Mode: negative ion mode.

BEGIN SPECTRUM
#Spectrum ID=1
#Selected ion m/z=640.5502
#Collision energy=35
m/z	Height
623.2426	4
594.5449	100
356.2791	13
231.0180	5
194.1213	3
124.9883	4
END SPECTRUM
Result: Ion formula probably C38H74NO6-. It comes off at 7.9 min.
Peak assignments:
  356.2791 C20H38NO4-
  594.5449 C37H72NO4- (loss of CH2O2)

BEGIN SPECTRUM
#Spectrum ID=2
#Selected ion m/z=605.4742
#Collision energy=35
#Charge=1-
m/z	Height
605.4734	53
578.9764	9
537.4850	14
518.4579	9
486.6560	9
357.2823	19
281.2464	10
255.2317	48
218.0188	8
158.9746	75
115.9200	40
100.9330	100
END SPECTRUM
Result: Ion formula probably C35H66NaO6-. This ion alone may not settle the call. Some main peaks are unassigned, so the spectrum may be mixed. It comes off at 7.9 min.

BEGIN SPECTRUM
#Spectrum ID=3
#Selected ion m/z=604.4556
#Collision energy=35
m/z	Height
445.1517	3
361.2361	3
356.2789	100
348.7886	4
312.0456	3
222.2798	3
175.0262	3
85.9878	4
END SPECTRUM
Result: Candidate ion formulas, none certain: C36H62NO6- 0.49. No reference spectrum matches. It comes off at 7.9 min.

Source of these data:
Organism or sample type: Homo sapiens
MS platform: Obitrap ID-X Tribrid
Study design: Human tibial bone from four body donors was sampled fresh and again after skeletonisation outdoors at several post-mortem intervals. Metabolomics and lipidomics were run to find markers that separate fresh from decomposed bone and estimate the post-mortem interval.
Time: 834 days post-mortem
Decomposition stage: Skeletonised
Material: tibial bone
Method: HILIC, negative ESI, metabolomics
Clinical group: deceased body donor
Title: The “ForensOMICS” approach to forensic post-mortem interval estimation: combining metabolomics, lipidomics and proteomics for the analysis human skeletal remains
